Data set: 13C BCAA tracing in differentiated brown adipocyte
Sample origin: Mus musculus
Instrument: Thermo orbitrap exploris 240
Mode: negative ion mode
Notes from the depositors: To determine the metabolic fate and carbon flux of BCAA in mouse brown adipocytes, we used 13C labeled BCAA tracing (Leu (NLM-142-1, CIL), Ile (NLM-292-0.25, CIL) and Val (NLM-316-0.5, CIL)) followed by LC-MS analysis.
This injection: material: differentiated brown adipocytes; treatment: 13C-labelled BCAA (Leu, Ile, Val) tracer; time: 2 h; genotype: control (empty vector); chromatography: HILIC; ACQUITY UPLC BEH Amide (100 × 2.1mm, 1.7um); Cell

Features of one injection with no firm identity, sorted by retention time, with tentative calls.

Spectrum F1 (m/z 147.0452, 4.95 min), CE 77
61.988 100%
Best ion formula, uncertain: C9H7O2-. Some main peaks are unassigned, so the spectrum may be mixed. The spectrum may be mixed.

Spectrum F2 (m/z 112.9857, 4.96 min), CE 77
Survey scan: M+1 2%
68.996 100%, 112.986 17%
Likely Trifluoroacetic acid, O=C(O)C(F)(F)F (C2HF3O2, [M-H]-). Class: Carboxylic acids and derivatives.
Peaks: 68.996 CF3- loss of CO2; 112.986 precursor
Structure candidates for C2HF3O2 [M-H]-, most likely first: Trifluoroacetic acid, O=C(O)C(F)(F)F (82%); none of these (18%)

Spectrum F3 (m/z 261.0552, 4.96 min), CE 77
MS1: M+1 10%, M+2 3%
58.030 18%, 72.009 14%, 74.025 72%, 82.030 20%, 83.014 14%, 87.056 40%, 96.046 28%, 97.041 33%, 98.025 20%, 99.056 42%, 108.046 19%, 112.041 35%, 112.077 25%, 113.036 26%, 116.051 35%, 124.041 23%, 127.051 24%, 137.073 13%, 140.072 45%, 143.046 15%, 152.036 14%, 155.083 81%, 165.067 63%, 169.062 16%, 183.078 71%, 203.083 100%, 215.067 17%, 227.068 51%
Likely formula C9H14N2O5S ([M-H]-, ion C9H13N2O5S-). Class: Carboxylic acids and derivatives.
Peaks: 58.030 C2H4NO-; 72.009 C2H2NO2-; 74.025 C2H4NO2-; 82.030 C4H4NO-; 83.014 C4H3O2-; 87.056 C3H7N2O-; 96.046 C5H6NO-; 97.041 C4H5N2O-; 98.025 C4H4NO2-; 99.056 C4H7N2O-; 108.046 C6H6NO-; 112.041 C5H6NO2-; 112.077 C6H10NO-; 113.036 C4H5N2O2-; 116.051 C8H6N-; 124.041 C6H6NO2-; 127.051 C5H7N2O2-; 137.073 C7H9N2O-; 140.072 C7H10NO2-; 143.046 C5H7N2O3-; 152.036 C7H6NO3-; 155.083 C7H11N2O2-; 165.067 C8H9N2O2- loss of CH4O3S; 169.062 C7H9N2O3- loss of C2H4O2S; 183.078 C8H11N2O3- loss of CH2O2S; 215.067 C8H11N2O5- loss of CH2S; 227.068 C9H11N2O5- loss of H2S
Structure candidates for C9H14N2O5S [M-H]-, most likely first: O=CCCC(=O)NC(CS)C(=O)NCC(=O)O (in silico) (18%); none of these (82%)

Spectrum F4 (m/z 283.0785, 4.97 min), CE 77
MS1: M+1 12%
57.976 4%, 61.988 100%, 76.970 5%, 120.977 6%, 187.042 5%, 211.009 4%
Formula candidates: C8H15N2O9- 0.30.

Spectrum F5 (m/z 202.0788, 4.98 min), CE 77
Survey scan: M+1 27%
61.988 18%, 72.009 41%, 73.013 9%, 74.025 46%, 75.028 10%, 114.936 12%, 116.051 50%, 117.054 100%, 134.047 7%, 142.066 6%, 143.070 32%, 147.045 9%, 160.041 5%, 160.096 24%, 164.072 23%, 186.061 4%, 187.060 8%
Unassigned.

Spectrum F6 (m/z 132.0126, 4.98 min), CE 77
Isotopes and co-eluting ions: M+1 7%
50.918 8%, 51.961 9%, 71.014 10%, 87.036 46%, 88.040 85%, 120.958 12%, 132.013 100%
Composition C4H6NO2S-; not identified further. This scan alone may not settle the call.
Peaks: 71.014 C3H3O2- loss of CH3NS; 88.040 C3H6NO2- loss of CS; 132.013 precursor

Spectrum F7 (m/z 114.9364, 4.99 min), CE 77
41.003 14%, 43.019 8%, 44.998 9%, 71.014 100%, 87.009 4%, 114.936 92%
Unknown. The spectrum may be mixed.

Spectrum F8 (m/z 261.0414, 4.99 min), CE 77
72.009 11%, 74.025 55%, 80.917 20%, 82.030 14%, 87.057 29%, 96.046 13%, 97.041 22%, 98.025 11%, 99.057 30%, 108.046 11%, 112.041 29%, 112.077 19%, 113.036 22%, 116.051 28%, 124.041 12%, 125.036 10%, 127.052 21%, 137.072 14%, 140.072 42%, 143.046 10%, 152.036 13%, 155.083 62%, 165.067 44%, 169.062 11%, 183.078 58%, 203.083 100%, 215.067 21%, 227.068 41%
Low-mass fragments fit 169.062 C7H9N2O3-, 143.046 C5H7N2O3-, 127.052 C5H7N2O2-, 125.036 C5H5N2O2-, 124.041 C6H6NO2-, 113.036 C4H5N2O2-, 112.077 C6H10NO-, 112.041 C5H6NO2-, 108.046 C6H6NO-, 99.057 C4H7N2O-, 98.025 C4H4NO2-, 97.041 C4H5N2O-, 96.046 C5H6NO-, 87.057 C3H7N2O-, 82.030 C4H4NO-, 74.025 C2H4NO2-, 72.009 C2H2NO2-. The spectrum may be mixed.

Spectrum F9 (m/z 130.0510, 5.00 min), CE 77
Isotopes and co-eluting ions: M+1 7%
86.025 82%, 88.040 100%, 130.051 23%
[M-H]- of C5H9NO3; best candidate, uncertain: N-acetylalanine, CC(=O)NC(C)C(=O)O. Class: Carboxylic acids and derivatives.
Peaks: 86.025 C3H4NO2- loss of C2H4O; 88.040 C3H6NO2- loss of C2H2O; 130.051 precursor
Structure candidates for C5H9NO3 [M-H]-, most likely first: N-acetylalanine, CC(=O)NC(C)C(=O)O (65%); none of these (35%)

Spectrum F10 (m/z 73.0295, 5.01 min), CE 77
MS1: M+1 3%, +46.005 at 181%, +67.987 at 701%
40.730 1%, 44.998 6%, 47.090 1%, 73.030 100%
Composition C3H5O2-; not identified further. This scan alone may not settle the call.
Peaks: 44.998 CHO2- loss of C2H4; 73.030 precursor
Structure candidates for C3H6O2 [M-H]-, most likely first: propionate, CCC(=O)O (9%); Hydroxyacetone, CC(=O)CO (5%); Methyl acetate, COC(C)=O (3%); none of these (83%)

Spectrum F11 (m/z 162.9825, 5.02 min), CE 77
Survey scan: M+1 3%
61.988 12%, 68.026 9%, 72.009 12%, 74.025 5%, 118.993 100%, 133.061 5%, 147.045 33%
Best ion formula, uncertain: C3F5O2-.
Peaks: 118.993 C2F5- loss of CO2

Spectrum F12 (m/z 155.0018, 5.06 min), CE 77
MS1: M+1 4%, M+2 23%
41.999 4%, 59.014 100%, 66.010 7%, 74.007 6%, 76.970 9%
Best ion formula, uncertain: C3H7O5S-. This scan alone may not settle the call.
Peaks: 59.014 C2H3O2- loss of CH4O3S; 76.970 CHO2S- loss of C2H6O3

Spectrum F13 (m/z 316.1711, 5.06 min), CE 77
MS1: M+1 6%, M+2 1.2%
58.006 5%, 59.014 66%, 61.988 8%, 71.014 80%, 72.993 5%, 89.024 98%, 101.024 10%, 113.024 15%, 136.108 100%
Mass differences fit C6H12O6 to 136.108. Low-mass fragments fit 113.024 C5H5O3-, 101.024 C4H5O3-, 89.024 C3H5O3-, 71.014 C3H3O2-, 59.014 C2H3O2-.

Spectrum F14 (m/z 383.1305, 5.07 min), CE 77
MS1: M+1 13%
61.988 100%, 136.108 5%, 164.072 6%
Formula candidates: C13H23N2O11- 0.88.

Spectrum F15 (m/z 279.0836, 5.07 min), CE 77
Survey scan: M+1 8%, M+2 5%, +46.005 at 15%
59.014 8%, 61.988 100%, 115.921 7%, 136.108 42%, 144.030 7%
Best ion formula, uncertain: C9H15N2O8-.
Peaks: 59.014 C2H3O2-; 144.030 C5H6NO4-

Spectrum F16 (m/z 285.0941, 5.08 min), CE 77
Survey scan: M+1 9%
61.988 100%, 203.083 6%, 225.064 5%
Formula candidates: C8H17N2O9- 0.69.

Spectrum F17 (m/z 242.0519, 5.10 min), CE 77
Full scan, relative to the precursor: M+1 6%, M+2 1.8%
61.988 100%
Best ion formula, uncertain: C6H12NO9-. This scan alone may not settle the call.

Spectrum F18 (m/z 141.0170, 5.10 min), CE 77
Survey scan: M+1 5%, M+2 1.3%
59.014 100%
Composition C4H6NaO4-; not identified further. Another ion of the same compound would help confirm this.
Peaks: 59.014 C2H3O2- loss of C2H3NaO2

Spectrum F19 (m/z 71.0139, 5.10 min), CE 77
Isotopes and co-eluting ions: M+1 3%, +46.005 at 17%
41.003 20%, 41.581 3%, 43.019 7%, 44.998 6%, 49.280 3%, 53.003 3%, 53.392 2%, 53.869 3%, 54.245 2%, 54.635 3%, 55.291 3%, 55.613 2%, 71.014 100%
Composition C3H3O2-; not identified further. Possibly formed in the source.
Peaks: 41.003 C2HO- loss of CH2O; 43.019 C2H3O- loss of CO; 44.998 CHO2- loss of C2H2; 53.003 C3HO- loss of H2O; 71.014 precursor
